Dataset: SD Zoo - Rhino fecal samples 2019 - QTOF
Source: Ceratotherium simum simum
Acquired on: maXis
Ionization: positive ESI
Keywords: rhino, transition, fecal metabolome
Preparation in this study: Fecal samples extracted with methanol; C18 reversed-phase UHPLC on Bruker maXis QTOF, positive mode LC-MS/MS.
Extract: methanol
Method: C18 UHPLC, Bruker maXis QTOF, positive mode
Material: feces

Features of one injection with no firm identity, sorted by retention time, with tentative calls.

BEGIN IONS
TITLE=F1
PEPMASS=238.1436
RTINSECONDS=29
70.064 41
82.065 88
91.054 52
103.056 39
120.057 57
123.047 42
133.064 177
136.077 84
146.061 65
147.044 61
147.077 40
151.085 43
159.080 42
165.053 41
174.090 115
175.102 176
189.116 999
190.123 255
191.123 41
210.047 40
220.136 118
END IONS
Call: Ion formula probably C13H20NO3+. The call may need more than this one scan. Confidence 0.63.
Annotated peaks: m/z 82.065 C5H8N+ | m/z 91.054 C7H7+ | m/z 136.077 C8H10NO+ | m/z 189.116 C12H15NO+• | m/z 190.123 C12H16NO+ (loss of CH4O2)

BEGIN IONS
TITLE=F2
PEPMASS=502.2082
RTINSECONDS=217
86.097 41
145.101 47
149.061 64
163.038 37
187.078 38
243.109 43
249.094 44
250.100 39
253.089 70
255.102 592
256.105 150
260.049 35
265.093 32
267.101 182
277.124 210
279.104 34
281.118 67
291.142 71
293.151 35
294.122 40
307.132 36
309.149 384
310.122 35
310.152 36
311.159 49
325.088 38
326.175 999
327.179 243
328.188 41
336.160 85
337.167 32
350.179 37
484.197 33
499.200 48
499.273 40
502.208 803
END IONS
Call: Ion formula probably C26H32NO9+. Confidence 0.57.
Annotated peaks: m/z 86.097 C5H12N+ | m/z 145.101 C11H13+ | m/z 149.061 C9H9O2+ | m/z 243.109 C8H19O8+ | m/z 249.094 C17H13O2+ | m/z 253.089 C16H13O3+ | m/z 255.102 C16H15O3+ | m/z 267.101 C17H15O3+ | m/z 277.124 C19H17O2+ | m/z 281.118 C18H17O3+ | m/z 309.149 C20H21O3+ | m/z 326.175 C20H24NO3+ | m/z 336.160 C21H22NO3+ | m/z 502.208 C26H32NO9+ precursor

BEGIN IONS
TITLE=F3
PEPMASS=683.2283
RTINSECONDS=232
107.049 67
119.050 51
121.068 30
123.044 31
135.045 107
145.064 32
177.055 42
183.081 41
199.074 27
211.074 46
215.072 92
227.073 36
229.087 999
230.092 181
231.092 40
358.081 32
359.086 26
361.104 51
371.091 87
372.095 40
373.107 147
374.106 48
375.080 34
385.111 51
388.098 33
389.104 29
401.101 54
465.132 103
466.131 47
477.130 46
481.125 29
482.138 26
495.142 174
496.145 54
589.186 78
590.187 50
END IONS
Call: Likely formula C42H34O9 ([M+H]+, ion C42H35O9+). Confidence 0.89.
Possible structures for C42H34O9 [M+H]+ (probability): OC1=CC(C2C(c3ccc(O)cc3)c3c(O)cc4c5c3C2C(c2ccc(O)cc2)c2c(O)cc(O)cc2C5C(c2ccc(O)cc2)O4)CC(O)=C1 (8%) | Oc1ccc(CC2c3c4c(cc(O)c3C(c3ccc(O)cc3)C2c2cc(O)cc(O)c2)OC(c2ccc(O)cc2)C4c2cc(O)cc(O)c2)cc1 (in silico) (6%) | OC1=CC2C(C(O)=C1)C(c1ccc(O)cc1)C1c3c(c(O)cc4c3C2C(c2ccc(O)cc2)O4)C(c2ccc(O)cc2O)C1c1ccc(O)cc1 (4%) | not listed (82%)
Annotated peaks: m/z 107.049 C7H7O+ | m/z 119.050 C8H7O+ | m/z 135.045 C8H7O2+ | m/z 177.055 C10H9O3+ | m/z 183.081 C13H11O+ | m/z 215.072 C13H11O3+ | m/z 229.087 C14H13O3+ | m/z 371.091 C23H15O5+ | m/z 373.107 C23H17O5+ | m/z 385.111 C24H17O5+ | m/z 589.186 C36H29O8+ (loss of C6H6O)

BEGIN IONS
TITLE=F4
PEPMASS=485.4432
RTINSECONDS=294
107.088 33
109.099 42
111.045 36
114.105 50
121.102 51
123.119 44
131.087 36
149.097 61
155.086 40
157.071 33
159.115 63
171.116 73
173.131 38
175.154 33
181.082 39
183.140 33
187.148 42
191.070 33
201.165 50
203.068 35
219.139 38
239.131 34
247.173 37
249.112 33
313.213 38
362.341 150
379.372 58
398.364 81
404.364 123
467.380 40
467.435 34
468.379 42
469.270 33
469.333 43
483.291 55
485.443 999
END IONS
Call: Losses from the precursor: H2O to 467.435. Small ions: 155.086 C12H11+, 131.087 C10H11+, 121.102 C9H13+, 111.045 C6H7O2+.

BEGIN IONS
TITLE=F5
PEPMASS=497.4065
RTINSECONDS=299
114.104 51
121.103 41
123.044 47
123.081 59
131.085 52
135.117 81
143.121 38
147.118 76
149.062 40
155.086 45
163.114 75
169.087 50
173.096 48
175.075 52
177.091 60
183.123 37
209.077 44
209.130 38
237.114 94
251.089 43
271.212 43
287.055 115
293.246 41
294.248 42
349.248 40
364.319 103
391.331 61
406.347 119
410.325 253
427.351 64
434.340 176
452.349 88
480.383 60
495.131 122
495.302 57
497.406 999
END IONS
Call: Losses from the precursor: NH3 to 480.383, C2H7N to 452.349. Small ions: 155.086 C12H11+, 147.118 C11H15+, 135.117 C10H15+, 123.081 C8H11O+.

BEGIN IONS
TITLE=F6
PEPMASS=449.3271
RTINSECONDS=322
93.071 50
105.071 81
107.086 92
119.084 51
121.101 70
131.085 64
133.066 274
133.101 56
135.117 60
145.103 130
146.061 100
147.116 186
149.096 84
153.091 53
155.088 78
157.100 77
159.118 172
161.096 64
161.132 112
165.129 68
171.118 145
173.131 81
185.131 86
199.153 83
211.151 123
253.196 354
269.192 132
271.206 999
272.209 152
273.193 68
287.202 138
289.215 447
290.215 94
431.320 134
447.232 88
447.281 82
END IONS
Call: Ion formula probably C27H45O5+. Confidence 0.90.
Possible structures for C27H44O5 [M+H]+ (probability): CC1C2C(CC3C4CCC5CC(O)CC(O)C5(C)C4CCC32C)OC12CCC(C)(O)CO2 (7%) | Paniculogenin, CC1COC2(OC3CC4C5CC(O)C6CC(O)CCC6(C)C5CCC4(C)C3C2C)C(O)C1 (4%) | Asperagenin, CC1C2C(CC3C4CC(O)C5CC(O)CCC5(C)C4CCC32C)OC12CCC(C)(O)CO2 (4%) | not listed (85%)
Annotated peaks: m/z 105.071 C8H9+ | m/z 107.086 C8H11+ | m/z 131.085 C10H11+ | m/z 133.066 C9H9O+ | m/z 135.117 C10H15+ | m/z 145.103 C11H13+ | m/z 147.116 C11H15+ | m/z 149.096 C10H13O+ | m/z 153.091 C9H13O2+ | m/z 159.118 C12H15+ | m/z 165.129 C11H17O+ | m/z 171.118 C13H15+ | m/z 271.206 C19H27O+ | m/z 287.202 C19H27O2+ | m/z 431.320 C27H43O4+ (loss of H2O)

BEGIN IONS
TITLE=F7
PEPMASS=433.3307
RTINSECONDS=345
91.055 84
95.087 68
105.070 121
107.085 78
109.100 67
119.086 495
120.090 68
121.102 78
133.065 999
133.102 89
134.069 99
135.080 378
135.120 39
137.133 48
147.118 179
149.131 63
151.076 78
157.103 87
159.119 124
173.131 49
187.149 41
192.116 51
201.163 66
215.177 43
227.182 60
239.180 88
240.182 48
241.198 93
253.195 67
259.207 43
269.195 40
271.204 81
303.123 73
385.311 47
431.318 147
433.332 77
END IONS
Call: Ion formula probably C27H45O4+. Confidence 0.66.
Possible structures for C27H44O4 [M+H]+ (probability): Calcitetrol, C=C1C(=CC=C2CCCC3(C)C2CCC3C(C)CCC(O)C(C)(C)O)CC(O)CC1O (23%) | not listed (77%)
Annotated peaks: m/z 91.055 C7H7+ | m/z 95.087 C7H11+ | m/z 105.070 C8H9+ | m/z 119.086 C9H11+ | m/z 121.102 C9H13+ | m/z 133.065 C9H9O+ | m/z 133.102 C10H13+ | m/z 135.080 C9H11O+ | m/z 137.133 C10H17+ | m/z 147.118 C11H15+ | m/z 151.076 C9H11O2+ | m/z 157.103 C12H13+ | m/z 187.149 C14H19+ | m/z 241.198 C18H25+ | m/z 259.207 C18H27O+ | m/z 385.311 C26H41O2+ (loss of CH4O2) | m/z 433.332 C27H45O4+ precursor

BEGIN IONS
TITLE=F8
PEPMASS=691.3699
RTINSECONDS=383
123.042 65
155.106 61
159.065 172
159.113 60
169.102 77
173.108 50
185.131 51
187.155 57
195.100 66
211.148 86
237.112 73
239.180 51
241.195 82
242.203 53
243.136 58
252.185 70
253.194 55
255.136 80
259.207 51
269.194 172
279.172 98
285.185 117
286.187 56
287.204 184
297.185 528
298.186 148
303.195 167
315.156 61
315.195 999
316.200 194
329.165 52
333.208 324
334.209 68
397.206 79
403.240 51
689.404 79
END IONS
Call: Likely formula C37H54O12 ([M+H]+, ion C37H55O12+). Confidence 0.80.
Possible structures for C37H54O12 [M+H]+ (probability): Moriniafungin, COC1C(C)OC(OCC23CC4C(C)CCC4C4(C=O)CC2C=C(C(C)C)C43C(=O)O)C(O)C12OC(=O)C(CCCCCCCC(=O)O)O2 (22%) | not listed (78%)
Annotated peaks: m/z 159.065 C7H11O4+ | m/z 169.102 C13H13+ | m/z 211.148 C16H19+ | m/z 239.180 C18H23+ | m/z 241.195 C18H25+ | m/z 259.207 C18H27O+ | m/z 285.185 C19H25O2+ | m/z 287.204 C19H27O2+ | m/z 297.185 C20H25O2+ | m/z 303.195 C19H27O3+ | m/z 315.195 C20H27O3+ | m/z 333.208 C20H29O4+ | m/z 397.206 C17H33O10+

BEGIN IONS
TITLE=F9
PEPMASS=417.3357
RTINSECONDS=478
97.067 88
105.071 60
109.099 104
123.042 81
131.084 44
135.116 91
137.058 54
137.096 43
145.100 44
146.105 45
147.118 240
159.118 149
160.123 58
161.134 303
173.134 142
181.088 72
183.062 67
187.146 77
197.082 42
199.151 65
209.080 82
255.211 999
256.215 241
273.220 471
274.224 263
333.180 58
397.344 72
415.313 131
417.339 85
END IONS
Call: Tentatively Tigogenin, CC1CCC2(OC1)OC1CC3C4CCC5CC(O)CCC5(C)C4CCC3(C)C1C2C or a related isomer (C27H44O3, [M+H]+). A better scan would help confirm this. Confidence 0.59.
Possible structures for C27H44O3 [M+H]+ (probability): Tigogenin, CC1CCC2(OC1)OC1CC3C4CCC5CC(O)CCC5(C)C4CCC3(C)C1C2C (20%) | CC1CCC2(OC1)OC1CC3C4CCC5CCCCC5(C)C4CC(O)C3(C)C1C2C (5%) | CC1CCC2(OC1)OC1CC3C4CCC5CCC(O)CC5(C)C4CCC3(C)C1C2C (5%) | CC1=C(CCC(C)CO)OC2CC3C4CCC5CC(O)CCC5(C)C4CCC3(C)C12 (4%) | CC1COC(C2OC3CC4C5CCC6CC(O)CCC6(C)C5CCC4(C)C3C2C)C1 (3%) | not listed (63%)
Annotated peaks: m/z 105.071 C8H9+ | m/z 137.096 C9H13O+ | m/z 147.118 C11H15+ | m/z 159.118 C12H15+ | m/z 161.134 C12H17+ | m/z 173.134 C13H17+ | m/z 255.211 C19H27+ | m/z 417.339 C27H45O3+ precursor
